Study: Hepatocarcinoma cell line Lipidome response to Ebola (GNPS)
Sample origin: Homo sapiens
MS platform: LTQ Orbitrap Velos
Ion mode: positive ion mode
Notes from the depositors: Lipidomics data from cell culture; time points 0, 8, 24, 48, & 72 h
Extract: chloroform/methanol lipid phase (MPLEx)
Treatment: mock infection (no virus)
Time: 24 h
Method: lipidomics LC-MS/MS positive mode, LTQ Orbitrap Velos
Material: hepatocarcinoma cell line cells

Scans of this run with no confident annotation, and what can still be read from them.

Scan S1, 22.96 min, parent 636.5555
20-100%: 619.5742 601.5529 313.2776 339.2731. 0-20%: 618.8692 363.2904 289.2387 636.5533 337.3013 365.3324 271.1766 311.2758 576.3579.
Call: Best ion formula, uncertain: C39H74NO5+. A better scan would help confirm this. Much of the strong signal is not assigned to this ion.

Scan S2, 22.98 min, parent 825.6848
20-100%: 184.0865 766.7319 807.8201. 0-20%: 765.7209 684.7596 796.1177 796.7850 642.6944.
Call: Tentatively the lipid SM 43:3;O2 (C48H93N2O6P, [M+H]+). A better scan would help confirm this.

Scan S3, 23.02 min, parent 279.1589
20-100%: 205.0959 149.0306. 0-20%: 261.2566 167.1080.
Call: The ion is C16H23O4+. A better scan would help confirm this. Much of the strong signal is not assigned to this ion.

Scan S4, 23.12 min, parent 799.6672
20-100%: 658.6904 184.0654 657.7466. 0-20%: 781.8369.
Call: Best ion formula, uncertain: C46H92N2O6P+. A better scan would help confirm this.

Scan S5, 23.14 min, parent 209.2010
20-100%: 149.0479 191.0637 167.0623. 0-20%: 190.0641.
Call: Likely siloxane background ion. A better scan would help confirm this.

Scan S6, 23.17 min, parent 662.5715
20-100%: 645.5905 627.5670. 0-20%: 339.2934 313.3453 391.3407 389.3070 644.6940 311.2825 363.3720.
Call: Likely inorganic or metal-containing ion.

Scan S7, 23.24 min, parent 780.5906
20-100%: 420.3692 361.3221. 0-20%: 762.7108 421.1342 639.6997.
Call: The ion is C45H83NO7P+. A better scan would help confirm this.

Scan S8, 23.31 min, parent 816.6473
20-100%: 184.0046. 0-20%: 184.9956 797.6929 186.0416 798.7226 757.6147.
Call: The ion is C46H91NO8P+. A better scan would help confirm this.

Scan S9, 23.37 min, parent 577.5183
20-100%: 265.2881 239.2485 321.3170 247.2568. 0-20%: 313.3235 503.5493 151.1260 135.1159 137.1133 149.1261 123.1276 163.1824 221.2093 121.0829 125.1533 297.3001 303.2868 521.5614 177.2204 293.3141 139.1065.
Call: Best ion formula, uncertain: C37H69O4+.

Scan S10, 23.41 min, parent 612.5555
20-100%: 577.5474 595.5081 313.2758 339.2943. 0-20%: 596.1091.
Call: Best ion formula, uncertain: C37H74NO5+.

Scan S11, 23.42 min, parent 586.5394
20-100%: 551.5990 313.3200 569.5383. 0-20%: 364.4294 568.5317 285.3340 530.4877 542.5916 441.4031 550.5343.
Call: Best ion formula, uncertain: C35H72NO5+.

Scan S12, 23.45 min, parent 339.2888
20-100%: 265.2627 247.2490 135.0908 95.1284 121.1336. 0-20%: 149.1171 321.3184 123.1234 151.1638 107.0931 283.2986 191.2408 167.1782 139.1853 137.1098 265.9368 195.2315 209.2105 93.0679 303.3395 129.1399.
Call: The ion is C21H39O3+. A better scan would help confirm this. Much of the strong signal is not assigned to this ion.

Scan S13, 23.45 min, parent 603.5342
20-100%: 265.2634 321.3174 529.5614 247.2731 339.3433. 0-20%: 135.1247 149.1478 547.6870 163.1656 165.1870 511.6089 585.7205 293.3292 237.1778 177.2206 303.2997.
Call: Best ion formula, uncertain: C39H71O4+. A better scan would help confirm this.

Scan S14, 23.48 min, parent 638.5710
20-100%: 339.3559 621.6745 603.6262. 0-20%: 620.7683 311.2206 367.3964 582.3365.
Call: Best ion formula, uncertain: C39H76NO5+. Much of the strong signal is not assigned to this ion.

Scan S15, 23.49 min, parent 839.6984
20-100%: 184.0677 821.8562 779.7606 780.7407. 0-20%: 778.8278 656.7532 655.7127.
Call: The ion is C49H96N2O6P+. A better scan would help confirm this.
